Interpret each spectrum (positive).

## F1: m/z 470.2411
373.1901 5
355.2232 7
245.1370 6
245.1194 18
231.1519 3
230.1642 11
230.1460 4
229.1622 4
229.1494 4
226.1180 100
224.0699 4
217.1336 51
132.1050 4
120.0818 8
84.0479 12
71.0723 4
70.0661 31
Small ions: 120.0818 C8H10N+, 70.0661 C4H8N+. Possible markers: 70.0661 (proline immonium). It comes off at 7.5 min.

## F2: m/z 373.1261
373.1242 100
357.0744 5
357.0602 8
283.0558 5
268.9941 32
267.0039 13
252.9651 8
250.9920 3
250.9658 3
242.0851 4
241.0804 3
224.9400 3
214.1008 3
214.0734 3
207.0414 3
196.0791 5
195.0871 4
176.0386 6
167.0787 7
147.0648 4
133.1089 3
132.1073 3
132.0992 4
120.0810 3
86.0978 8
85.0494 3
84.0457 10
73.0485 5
Small ions: 120.0810 C8H10N+. It comes off at 7.5 min.

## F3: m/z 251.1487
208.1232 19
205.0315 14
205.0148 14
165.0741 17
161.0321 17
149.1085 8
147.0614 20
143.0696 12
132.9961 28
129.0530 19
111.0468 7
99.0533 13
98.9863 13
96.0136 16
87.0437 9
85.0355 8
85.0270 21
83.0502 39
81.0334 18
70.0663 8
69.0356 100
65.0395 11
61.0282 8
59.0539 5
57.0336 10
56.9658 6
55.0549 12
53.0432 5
Small ions: 87.0437 C4H7O2+, 83.0502 C5H7O+, 70.0663 C4H8N+, 65.0395 C5H5+, 61.0282 C2H5O2+, 57.0336 C3H5O+, 55.0549 C4H7+. It comes off at 7.5 min.

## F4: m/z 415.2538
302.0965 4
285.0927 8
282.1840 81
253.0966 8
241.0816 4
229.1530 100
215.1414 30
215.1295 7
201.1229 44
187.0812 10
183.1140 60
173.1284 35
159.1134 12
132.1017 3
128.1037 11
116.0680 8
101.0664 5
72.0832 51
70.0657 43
Likely formula C19H34N4O6 ([M+H]+, ion C19H35N4O6+). It comes off at 7.5 min.
Candidates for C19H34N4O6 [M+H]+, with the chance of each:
- CC(C)C(N)C(=O)NC(C(=O)NC(C(=O)N1CCCC1C(=O)O)C(C)C)C(C)O (in silico) 0.10
- none of these 0.90
Assigned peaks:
- 70.0657 C4H8N+
- 159.1134 C7H15N2O2+
- 173.1284 C8H17N2O2+
- 183.1140 C9H15N2O2+
- 201.1229 C9H17N2O3+
- 215.1414 C13H17N3+•

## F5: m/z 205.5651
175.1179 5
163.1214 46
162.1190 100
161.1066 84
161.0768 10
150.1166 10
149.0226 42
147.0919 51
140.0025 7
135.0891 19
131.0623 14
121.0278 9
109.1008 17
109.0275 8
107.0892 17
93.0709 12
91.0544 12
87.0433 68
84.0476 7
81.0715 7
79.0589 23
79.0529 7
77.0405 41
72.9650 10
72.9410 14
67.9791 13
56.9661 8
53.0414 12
No confident match or formula. It comes off at 7.6 min.

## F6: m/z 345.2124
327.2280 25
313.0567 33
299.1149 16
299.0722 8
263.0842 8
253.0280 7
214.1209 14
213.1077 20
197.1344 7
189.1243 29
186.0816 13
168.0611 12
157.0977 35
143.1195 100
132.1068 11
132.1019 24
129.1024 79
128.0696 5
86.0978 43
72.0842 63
Tentative composition C15H29N4O5+. It comes off at 7.6 min.

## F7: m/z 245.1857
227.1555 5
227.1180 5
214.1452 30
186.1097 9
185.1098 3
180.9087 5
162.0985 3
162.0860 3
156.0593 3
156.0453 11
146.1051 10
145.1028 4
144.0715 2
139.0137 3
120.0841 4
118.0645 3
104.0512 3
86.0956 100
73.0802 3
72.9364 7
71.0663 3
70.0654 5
Likely formula C12H24N2O3 ([M+H]+, ion C12H25N2O3+). It comes off at 7.6 min.
Assigned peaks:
- 70.0654 C4H8N+
- 86.0956 C5H12N+
- 214.1452 C11H20NO3+ loss of CH5N

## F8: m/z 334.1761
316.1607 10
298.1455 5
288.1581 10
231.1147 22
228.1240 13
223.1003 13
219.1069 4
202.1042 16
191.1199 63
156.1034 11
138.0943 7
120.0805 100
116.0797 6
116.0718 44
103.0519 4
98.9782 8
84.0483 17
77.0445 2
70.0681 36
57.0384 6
Tentative composition C17H24N3O4+. It comes off at 7.6 min.
Candidates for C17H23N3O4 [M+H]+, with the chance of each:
- Phe-Ala-Pro, CC(NC(=O)C(N)Cc1ccccc1)C(=O)N1CCCC1C(=O)O 0.30
- Ala-Phe-Pro, CC(N)C(=O)NC(Cc1ccccc1)C(=O)N1CCCC1C(=O)O 0.12
- none of these 0.58
Assigned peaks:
- 116.0718 C5H10NO2+
- 120.0805 C8H10N+
- 223.1003 C15H13NO+•
- 228.1240 C11H18NO4+
- 231.1147 C13H15N2O2+

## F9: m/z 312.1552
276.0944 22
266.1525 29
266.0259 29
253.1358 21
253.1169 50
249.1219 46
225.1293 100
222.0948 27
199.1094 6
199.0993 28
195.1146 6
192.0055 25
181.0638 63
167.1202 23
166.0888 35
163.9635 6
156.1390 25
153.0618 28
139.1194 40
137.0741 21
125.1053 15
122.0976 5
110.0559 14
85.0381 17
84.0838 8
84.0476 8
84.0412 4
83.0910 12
Likely formula C14H21N3O5 ([M+H]+, ion C14H22N3O5+). Some main peaks are unassigned, so the spectrum may be mixed. It comes off at 7.6 min.

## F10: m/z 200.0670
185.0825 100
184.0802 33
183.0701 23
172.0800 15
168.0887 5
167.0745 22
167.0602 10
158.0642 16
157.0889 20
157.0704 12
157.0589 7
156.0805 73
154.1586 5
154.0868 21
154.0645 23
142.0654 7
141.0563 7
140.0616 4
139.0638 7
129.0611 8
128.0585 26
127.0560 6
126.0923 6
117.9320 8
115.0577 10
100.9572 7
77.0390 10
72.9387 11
Composition C10H11NNaO2+; not identified further. Another ion of the same compound would help confirm this. It comes off at 7.7 min.

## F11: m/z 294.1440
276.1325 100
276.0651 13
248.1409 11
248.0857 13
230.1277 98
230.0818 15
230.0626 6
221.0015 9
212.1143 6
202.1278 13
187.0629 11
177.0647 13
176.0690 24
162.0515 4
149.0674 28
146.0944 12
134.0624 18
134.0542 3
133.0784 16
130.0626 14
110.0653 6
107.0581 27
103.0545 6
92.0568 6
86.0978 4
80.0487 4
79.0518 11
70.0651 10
Likely formula C14H19N3O4 ([M+H]+, ion C14H20N3O4+). It comes off at 7.7 min.
Assigned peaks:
- 70.0651 C4H8N+
- 103.0545 C8H7+
- 187.0629 C11H9NO2+•
- 230.0818 C13H12NO3+ loss of CH8N2O
- 230.1277 C13H16N3O+ loss of CH2O2 + H2O
- 248.1409 C13H18N3O2+ loss of CH2O2

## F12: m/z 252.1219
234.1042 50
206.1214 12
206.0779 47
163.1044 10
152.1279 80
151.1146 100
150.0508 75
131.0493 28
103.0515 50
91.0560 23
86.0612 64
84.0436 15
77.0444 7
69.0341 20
Tentative composition C13H18NO4+. Some main peaks are unassigned, so the spectrum may be mixed. It comes off at 7.7 min.

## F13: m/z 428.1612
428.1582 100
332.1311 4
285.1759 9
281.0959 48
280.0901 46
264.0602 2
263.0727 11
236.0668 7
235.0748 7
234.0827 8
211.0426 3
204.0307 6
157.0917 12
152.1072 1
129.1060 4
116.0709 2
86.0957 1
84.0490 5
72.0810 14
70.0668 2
Small ions: 72.0810 C4H10N+. Ranked ion formulas (unconfirmed): C22H23FN3O5+ 0.13. It comes off at 7.7 min.

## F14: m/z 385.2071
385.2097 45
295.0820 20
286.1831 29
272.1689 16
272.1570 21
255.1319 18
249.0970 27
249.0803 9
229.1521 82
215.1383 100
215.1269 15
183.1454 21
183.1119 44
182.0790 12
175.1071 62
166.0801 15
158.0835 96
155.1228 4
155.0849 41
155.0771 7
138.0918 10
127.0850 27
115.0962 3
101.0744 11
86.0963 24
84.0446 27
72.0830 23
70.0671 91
Small ions: 86.0963 C5H12N+, 84.0446 C4H6NO+. Possible markers: 86.0963 (leucine or isoleucine immonium), 84.0446 (glutamate or glutamine fragment). It comes off at 7.8 min.

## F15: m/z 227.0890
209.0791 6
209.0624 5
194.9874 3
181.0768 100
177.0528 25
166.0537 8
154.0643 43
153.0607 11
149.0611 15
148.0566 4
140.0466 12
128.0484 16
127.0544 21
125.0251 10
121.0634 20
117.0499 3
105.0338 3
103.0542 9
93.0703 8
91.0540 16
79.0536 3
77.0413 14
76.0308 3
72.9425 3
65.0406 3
Tentative composition C11H15O5+. The call may need more than this one scan. Some main peaks are unassigned, so the spectrum may be mixed. It comes off at 7.8 min.

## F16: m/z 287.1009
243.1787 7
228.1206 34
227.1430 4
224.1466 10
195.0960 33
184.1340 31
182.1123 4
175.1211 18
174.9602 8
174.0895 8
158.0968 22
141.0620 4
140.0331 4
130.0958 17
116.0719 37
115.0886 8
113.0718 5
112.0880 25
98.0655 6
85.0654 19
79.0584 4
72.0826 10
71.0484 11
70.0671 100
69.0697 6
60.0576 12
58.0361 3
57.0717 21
Small ions: 158.0968 C11H12N+, 116.0719 C5H10NO2+, 85.0654 C5H9O+, 69.0697 C5H9+. It comes off at 7.8 min.

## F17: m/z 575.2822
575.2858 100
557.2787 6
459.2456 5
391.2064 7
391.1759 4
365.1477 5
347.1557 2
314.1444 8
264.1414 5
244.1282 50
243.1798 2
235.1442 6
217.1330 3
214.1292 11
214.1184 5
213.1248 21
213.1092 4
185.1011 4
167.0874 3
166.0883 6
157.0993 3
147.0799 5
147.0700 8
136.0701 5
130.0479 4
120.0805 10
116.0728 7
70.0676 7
Tentative composition C27H39N6O8+. The call may need more than this one scan. It comes off at 7.8 min.
Candidates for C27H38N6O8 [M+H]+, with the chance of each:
- NC(=O)CCC(NC(=O)C1CCCN1C(=O)C1CCCN1C(=O)C(N)Cc1ccccc1)C(=O)NC(CO)C(=O)O 0.47
- none of these 0.53
Assigned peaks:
- 120.0805 C8H10N+
- 147.0799 C10H11O+
- 213.1248 C10H17N2O3+
- 214.1184 C9H16N3O3+
- 214.1292 C8H16N5O2+
- 217.1330 C13H17N2O+
- 235.1442 C13H19N2O2+
- 314.1444 C12H20N5O5+
- 347.1557 C13H23N4O7+
- 391.2064 C17H31N2O8+
- 459.2456 C20H35N4O8+
- 575.2858 C27H39N6O8+ precursor

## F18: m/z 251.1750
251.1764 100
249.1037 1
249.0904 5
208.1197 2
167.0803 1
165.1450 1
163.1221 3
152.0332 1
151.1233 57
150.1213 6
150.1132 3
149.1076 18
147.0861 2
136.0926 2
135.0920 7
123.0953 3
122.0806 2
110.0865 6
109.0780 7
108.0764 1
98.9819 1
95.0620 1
Small ions: 151.1233 C9H15N2+. Ranked ion formulas (unconfirmed): C14H23N2O2+ 0.41. It comes off at 7.8 min.

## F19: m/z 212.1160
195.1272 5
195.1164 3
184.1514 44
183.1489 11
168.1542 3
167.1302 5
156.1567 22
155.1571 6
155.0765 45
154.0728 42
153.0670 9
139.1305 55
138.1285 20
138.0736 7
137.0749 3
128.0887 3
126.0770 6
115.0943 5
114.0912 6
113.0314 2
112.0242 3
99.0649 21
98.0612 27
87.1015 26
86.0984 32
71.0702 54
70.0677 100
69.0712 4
Small ions: 138.1285 C9H16N+. It comes off at 7.8 min.

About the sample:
Source given for the study: vinegar
Instrument: Agilent 5977B,  TripleTOF5600
Material: commercial vinegar
Project: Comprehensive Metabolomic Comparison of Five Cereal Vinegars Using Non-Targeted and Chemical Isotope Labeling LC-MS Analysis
